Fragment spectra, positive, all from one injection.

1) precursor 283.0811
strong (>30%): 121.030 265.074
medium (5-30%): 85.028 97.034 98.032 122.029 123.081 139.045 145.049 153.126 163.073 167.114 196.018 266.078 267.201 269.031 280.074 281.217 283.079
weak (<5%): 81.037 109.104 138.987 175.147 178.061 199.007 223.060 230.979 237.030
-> Best ion formula, uncertain: C13H15O7+. This scan alone may not settle the call. RT 131 s.
Peak assignments: 85.028 C4H5O2+; 121.030 C7H5O2+; 123.081 C8H11O+; 138.987 C2H3O7+; 145.049 C6H9O4+; 283.079 C13H15O7+ (precursor)

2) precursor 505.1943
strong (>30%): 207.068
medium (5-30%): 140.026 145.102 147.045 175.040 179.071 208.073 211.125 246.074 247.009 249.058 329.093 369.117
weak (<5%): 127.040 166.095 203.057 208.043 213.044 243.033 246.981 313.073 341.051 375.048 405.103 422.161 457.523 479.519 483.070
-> Best ion formula, uncertain: C22H33O13+. This scan alone may not settle the call. Much of the strong signal is not assigned to this ion. RT 133 s.

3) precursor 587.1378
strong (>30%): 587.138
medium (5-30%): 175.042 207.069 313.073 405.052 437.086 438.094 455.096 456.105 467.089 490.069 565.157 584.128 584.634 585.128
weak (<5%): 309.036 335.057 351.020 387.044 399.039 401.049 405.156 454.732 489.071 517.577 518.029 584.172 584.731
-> Tentatively Isovitexin 2''-O-arabinoside, O=c1cc(-c2ccc(O)cc2)oc2cc(O)c(C3OC(CO)C(O)C(O)C3OC3OCC(O)C(O)C3O)c(O)c12 or a related isomer (C26H28O14, [M+Na]+). RT 137 s.

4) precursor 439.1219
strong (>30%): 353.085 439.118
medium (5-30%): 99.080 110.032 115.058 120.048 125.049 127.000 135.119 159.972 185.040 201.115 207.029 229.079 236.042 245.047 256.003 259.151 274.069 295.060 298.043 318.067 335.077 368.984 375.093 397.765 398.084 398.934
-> Ion C18H24NaO11+, likely [M+Na]+ of C18H24O11; structure open. Likely class: Tannins. This scan alone may not settle the call. RT 139 s.
Peak assignments: 99.080 C6H11O+; 127.000 C3H4NaO4+; 207.029 C10H7O5+; 335.077 C16H15O8+; 375.093 C15H19O11+ (loss of C3H5Na); 439.118 C18H24NaO11+ (precursor)
Chance of each structure for C18H24O11 [M+Na]+: COc1cc(C(=O)OCC2OC(OC(C)(C)C(=O)O)C(O)C(O)C2O)ccc1O (in silico): 0.17; not listed: 0.83

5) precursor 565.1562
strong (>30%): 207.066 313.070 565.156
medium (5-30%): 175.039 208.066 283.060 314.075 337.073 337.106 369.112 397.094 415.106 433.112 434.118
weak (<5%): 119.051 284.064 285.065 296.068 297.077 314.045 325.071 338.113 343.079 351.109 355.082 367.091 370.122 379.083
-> Ion C26H29O14+, likely [M+H]+ of C26H28O14; structure open. RT 139 s.
Peak assignments: 175.039 C10H7O3+; 207.066 C11H11O4+; 283.060 C16H11O5+; 297.077 C17H13O5+; 313.070 C17H13O6+; 325.071 C18H13O6+; 337.106 C20H17O5+; 343.079 C18H15O7+; 351.109 C17H19O8+; 355.082 C19H15O7+; 369.112 C24H17O4+; 415.106 C14H23O14+; 433.112 C21H21O10+; 565.156 C26H29O14+ (precursor)
Chance of each structure for C26H28O14 [M+H]+: O=c1cc(-c2ccc(O)cc2)oc2c(C3OC(CO)C(O)C(O)C3OC3OCC(O)C(O)C3O)c(O)cc(O)c12: 0.06; O=c1cc(-c2ccc(O)cc2)oc2c(C3OC(CO)C(O)C(O)C3OC3OC(CO)C(O)C3O)c(O)cc(O)c12: 0.04; not listed: 0.90

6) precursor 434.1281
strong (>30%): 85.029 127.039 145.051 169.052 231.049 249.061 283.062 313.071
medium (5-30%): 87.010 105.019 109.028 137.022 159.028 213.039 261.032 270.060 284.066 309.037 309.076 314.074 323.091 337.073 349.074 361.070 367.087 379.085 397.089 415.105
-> Best ion formula, uncertain: C17H24NO12+. RT 141 s.
Peak assignments: 85.029 C4H5O2+; 105.019 C3H5O4+; 109.028 C6H5O2+; 127.039 C6H7O3+; 137.022 C7H5O3+; 145.051 C6H9O4+; 159.028 C6H7O5+; 213.039 C9H9O6+; 231.049 C9H11O7+; 249.061 C9H13O8+; 270.060 C11H12NO7+; 283.062 C16H11O5+; 337.073 C12H17O11+ (loss of C5H7NO); 349.074 C13H17O11+ (loss of C4H7NO); 367.087 C13H19O12+ (loss of C4H5N); 379.085 C14H19O12+ (loss of C3H5N)

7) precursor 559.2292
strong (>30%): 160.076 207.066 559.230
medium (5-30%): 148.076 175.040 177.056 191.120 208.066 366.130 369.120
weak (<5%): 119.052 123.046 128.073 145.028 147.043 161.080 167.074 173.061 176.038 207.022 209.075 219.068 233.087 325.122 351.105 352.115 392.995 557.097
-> Ion C28H35N2O10+, likely [M+H]+ of C28H34N2O10; structure open. RT 143 s.
Peak assignments: 145.028 C9H5O2+; 147.043 C9H7O2+; 148.076 C9H10NO+; 160.076 C10H10NO+; 175.040 C10H7O3+; 177.056 C10H9O3+; 207.066 C11H11O4+; 559.230 C28H35N2O10+ (precursor)
Chance of each structure for C28H34N2O10 [M+H]+: CNCCc1c[nH]c2ccc(OC3OC(COC(=O)C=Cc4cc(OC)c(O)c(OC)c4)C(O)C(O)C3O)cc12 (in silico): 0.16; not listed: 0.84

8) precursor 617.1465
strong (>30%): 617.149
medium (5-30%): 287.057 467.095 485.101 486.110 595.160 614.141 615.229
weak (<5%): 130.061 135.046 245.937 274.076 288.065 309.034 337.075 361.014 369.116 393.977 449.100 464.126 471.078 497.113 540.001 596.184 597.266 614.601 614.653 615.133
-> Best ion formula, uncertain: C27H30NaO15+. RT 144 s.

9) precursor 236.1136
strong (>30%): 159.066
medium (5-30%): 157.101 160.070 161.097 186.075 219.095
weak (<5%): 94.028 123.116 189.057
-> Composition C9H18NO6+; not identified further. This scan alone may not settle the call. RT 147 s.

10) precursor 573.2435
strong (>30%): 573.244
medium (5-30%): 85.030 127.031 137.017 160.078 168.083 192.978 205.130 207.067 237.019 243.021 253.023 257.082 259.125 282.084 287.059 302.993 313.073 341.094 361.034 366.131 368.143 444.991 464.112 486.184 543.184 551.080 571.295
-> Best ion formula, uncertain: C29H37N2O10+. This scan alone may not settle the call. RT 147 s.
Peak assignments: 207.067 C11H11O4+; 257.082 C15H13O4+; 366.131 C21H20NO5+; 573.244 C29H37N2O10+ (precursor)

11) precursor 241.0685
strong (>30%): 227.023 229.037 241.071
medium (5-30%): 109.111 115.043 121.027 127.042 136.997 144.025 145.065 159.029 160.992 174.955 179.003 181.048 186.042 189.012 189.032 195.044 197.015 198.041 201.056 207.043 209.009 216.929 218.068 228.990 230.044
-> Best ion formula, uncertain: C9H14NaO6+. This scan alone may not settle the call. Much of the strong signal is not assigned to this ion. RT 148 s.

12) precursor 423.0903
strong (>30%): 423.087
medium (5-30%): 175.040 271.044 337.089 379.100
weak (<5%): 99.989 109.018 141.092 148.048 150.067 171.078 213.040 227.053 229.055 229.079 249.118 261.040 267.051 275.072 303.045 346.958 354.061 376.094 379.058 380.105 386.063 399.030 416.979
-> Best ion formula, uncertain: C17H20NaO11+. RT 149 s.
Peak assignments: 141.092 C8H13O2+; 171.078 C10H12NaO+; 175.040 C10H7O3+; 213.040 C9H9O6+; 229.055 C6H13O9+; 261.040 C13H9O6+; 267.051 C12H11O7+; 275.072 C9H16NaO8+; 303.045 C13H12NaO7+; 337.089 C14H18NaO8+ (loss of C3H2O3); 379.100 C16H20NaO9+ (loss of CO2); 423.087 C17H20NaO11+ (precursor)

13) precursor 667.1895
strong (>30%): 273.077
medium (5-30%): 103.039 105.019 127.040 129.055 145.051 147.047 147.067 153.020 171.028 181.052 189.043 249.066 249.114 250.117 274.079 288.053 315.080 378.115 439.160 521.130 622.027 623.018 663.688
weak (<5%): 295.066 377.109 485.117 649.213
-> Ion C30H35O17+, likely [M+H]+ of C30H34O17; structure open. RT 149 s.
Peak assignments: 103.039 C4H7O3+; 105.019 C3H5O4+; 127.040 C6H7O3+; 129.055 C6H9O3+; 171.028 C7H7O5+; 249.114 C14H17O4+; 273.077 C15H13O5+; 295.066 C10H15O10+; 377.109 C15H21O11+; 439.160 C21H27O10+; 485.117 C17H25O16+; 521.130 C24H25O13+
Chance of each structure for C30H34O17 [M+H]+: 6''-O-Malonylnaringin, CC1OC(OC2C(Oc3cc(O)c4c(c3)OC(c3ccc(O)cc3)CC4=O)OC(COC(=O)CC(=O)O)C(O)C2O)C(O)C(O)C1O: 0.38; CC1OC(Oc2cc(O)c3c(c2)OC(c2ccc(O)cc2)CC3=O)C(OC2OC(COC(=O)CC(=O)O)C(O)C(O)C2O)C(O)C1O (in silico): 0.04; not listed: 0.58

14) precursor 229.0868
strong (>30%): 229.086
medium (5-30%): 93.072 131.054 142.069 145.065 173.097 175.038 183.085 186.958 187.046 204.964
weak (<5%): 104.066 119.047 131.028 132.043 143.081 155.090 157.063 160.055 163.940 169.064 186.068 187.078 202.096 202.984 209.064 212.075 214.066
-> Best ion formula, uncertain: C14H13O3+. RT 155 s.

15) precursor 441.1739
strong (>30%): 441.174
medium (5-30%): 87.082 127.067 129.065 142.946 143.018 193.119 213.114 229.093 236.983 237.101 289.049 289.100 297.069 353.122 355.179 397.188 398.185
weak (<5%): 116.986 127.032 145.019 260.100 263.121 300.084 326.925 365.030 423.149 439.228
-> Best ion formula, uncertain: C19H30NaO10+. This scan alone may not settle the call. RT 156 s.

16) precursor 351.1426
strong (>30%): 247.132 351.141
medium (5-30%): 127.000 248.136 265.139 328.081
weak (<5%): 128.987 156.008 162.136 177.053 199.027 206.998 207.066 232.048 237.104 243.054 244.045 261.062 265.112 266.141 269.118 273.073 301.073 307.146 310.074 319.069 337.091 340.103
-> Ion C16H24NaO7+, likely [M+Na]+ of C16H24O7; structure open. RT 159 s.
Peak assignments: 127.000 C3H4NaO4+; 207.066 C11H11O4+; 265.139 C13H22NaO4+ (loss of C3H2O3); 351.141 C16H24NaO7+ (precursor)

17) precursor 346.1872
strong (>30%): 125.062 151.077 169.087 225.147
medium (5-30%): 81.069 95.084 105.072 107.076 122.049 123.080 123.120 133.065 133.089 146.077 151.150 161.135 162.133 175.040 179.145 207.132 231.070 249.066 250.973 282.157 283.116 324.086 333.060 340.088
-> Best ion formula, uncertain: C16H28NO7+. This scan alone may not settle the call. RT 159 s.
Peak assignments: 81.069 C6H9+; 123.080 C8H11O+; 133.065 C9H9O+; 151.077 C9H11O2+; 169.087 C9H13O3+; 175.040 C10H7O3+; 225.147 C13H21O3+; 283.116 C14H19O6+ (loss of C2H9NO)

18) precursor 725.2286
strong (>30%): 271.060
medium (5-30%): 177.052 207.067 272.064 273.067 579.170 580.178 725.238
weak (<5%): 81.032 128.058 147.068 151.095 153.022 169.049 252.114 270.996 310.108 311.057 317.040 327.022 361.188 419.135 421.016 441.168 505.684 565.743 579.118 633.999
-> Ion C33H41O18+, likely [M+H]+ of C33H40O18; structure open. RT 159 s.
Peak assignments: 271.060 C15H11O5+; 419.135 C21H23O9+; 579.170 C27H31O14+
Chance of each structure for C33H40O18 [M+H]+: Ligustroflavone, CC1OC(OCC2OC(Oc3cc(O)c4c(=O)cc(-c5ccc(O)cc5)oc4c3)C(OC3OC(C)C(O)C(O)C3O)C(O)C2O)C(O)C(O)C1O: 0.08; CC1OC(OC2C(CO)OC(Oc3cc(O)c4c(=O)cc(-c5ccc(O)cc5)oc4c3)C(OC3OC(C)C(O)C(O)C3O)C2O)C(O)C(O)C1O: 0.08; not listed: 0.84

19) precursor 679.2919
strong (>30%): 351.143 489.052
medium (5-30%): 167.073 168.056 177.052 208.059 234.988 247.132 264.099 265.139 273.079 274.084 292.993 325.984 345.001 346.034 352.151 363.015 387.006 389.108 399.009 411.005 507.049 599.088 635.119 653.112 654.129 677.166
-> Best ion formula, uncertain: C32H48NaO14+. RT 159 s.
Peak assignments: 177.052 C8H10NaO3+; 265.139 C13H22NaO4+; 273.079 C8H17O10+

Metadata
Organism or sample type: Citrus sinensis
Acquired on: maXis 4G
Preparation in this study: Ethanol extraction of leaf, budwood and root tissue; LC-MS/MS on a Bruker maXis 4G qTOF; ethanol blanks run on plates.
This injection: health: Sick; material: Leaf; extract: ethanol; disease rating: 4; genotype: rootstock 897 (Cleo x Flying Dragon Trifoliate); strain: Ruby Red scion; setting: orchard grove
Dataset: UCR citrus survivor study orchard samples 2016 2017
